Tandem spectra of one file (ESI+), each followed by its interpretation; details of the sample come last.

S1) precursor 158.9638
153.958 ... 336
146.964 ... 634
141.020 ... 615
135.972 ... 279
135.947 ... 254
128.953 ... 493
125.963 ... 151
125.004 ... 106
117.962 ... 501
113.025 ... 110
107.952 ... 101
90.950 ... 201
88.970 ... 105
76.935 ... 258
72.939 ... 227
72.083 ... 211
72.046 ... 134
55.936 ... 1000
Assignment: Likely inorganic or metal-containing ion. Estimated probability 0.80. RT 12.0 min.

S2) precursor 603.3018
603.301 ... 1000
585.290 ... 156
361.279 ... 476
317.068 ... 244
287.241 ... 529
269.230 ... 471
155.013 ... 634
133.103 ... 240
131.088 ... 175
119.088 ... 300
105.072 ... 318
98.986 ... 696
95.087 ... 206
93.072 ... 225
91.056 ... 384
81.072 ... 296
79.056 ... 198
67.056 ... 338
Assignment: Tentative composition C30H43N4O9+. This spectrum alone may not be enough to confirm it. Some main peaks are unassigned, so the spectrum may be mixed. RT 12.0 min.

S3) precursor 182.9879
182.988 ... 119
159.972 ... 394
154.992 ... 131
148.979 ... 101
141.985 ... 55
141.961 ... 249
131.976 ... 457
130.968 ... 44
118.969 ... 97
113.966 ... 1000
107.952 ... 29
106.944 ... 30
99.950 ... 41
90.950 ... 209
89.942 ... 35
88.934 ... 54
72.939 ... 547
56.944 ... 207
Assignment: Likely inorganic or metal-containing ion. Estimated probability 0.80. RT 12.1 min.

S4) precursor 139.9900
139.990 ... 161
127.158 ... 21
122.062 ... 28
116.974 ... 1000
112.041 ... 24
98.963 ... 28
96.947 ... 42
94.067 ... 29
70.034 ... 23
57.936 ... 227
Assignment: Likely inorganic or metal-containing ion. Estimated probability 0.80. RT 12.1 min.

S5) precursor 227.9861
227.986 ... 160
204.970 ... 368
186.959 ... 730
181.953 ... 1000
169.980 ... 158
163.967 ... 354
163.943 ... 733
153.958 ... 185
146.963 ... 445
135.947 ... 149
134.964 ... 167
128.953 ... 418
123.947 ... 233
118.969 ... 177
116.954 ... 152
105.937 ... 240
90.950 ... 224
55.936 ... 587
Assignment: Likely inorganic or metal-containing ion. Estimated probability 0.80. RT 12.2 min.

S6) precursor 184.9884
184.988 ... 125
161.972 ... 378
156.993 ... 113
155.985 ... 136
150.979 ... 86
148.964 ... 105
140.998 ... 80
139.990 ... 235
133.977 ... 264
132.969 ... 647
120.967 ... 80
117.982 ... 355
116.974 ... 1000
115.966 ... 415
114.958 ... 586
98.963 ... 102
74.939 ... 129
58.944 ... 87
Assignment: Likely inorganic or metal-containing ion. Estimated probability 0.80. RT 12.3 min.

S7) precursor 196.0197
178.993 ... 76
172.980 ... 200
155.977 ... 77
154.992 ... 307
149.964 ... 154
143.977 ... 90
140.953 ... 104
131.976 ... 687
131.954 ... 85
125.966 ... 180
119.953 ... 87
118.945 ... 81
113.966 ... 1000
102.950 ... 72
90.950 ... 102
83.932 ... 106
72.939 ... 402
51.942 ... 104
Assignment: Likely inorganic or metal-containing ion. Estimated probability 0.80. RT 12.4 min.

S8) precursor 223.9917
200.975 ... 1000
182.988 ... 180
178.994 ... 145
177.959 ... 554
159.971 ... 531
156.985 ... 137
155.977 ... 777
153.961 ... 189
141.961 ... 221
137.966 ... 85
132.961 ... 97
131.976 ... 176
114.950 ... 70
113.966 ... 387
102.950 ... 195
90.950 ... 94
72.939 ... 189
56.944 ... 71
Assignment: Likely inorganic or metal-containing ion. Estimated probability 0.80. RT 12.5 min.

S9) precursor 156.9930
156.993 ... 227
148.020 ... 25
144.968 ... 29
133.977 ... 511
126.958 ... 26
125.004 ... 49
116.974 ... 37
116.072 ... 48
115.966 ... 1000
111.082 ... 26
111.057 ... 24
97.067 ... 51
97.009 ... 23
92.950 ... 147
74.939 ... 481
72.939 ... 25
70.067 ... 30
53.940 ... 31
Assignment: Likely inorganic or metal-containing ion. Estimated probability 0.80. RT 12.6 min.

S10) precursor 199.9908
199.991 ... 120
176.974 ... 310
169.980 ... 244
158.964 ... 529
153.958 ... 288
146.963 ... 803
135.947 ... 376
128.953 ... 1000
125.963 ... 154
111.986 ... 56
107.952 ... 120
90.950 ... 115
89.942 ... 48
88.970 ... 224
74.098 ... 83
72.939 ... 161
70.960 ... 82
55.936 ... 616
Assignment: Likely inorganic or metal-containing ion. Estimated probability 0.80. RT 12.7 min.

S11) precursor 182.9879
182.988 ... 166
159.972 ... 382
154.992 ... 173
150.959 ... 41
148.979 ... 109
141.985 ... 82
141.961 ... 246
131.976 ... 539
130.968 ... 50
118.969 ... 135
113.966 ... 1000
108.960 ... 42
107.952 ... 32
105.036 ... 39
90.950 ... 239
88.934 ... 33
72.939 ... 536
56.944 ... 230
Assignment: Likely inorganic or metal-containing ion. Estimated probability 0.80. RT 12.7 min.

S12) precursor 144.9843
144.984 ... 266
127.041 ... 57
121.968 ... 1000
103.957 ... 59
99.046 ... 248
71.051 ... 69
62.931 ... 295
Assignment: Likely inorganic or metal-containing ion. Estimated probability 0.80. RT 12.7 min.

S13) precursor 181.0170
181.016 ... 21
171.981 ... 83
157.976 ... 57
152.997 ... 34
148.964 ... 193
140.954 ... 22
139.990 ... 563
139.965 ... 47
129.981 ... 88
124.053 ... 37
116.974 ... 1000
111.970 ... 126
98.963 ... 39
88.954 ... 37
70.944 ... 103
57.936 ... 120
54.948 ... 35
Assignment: Likely inorganic or metal-containing ion. Estimated probability 0.80. RT 12.7 min.

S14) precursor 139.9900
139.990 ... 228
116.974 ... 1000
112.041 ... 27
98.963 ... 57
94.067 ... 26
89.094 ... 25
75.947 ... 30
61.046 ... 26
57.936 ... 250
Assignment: Likely inorganic or metal-containing ion. Estimated probability 0.80. RT 12.8 min.

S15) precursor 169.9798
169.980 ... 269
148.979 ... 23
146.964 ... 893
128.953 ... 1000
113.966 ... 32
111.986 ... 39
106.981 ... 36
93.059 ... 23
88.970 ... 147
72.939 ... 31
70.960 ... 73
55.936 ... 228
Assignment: Likely inorganic or metal-containing ion. Estimated probability 0.80. RT 12.9 min.

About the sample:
Organism: Homo sapiens
Study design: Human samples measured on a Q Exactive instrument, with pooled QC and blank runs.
This injection: method: Q Exactive
Title: data grenoble-08-06-2020-blabla
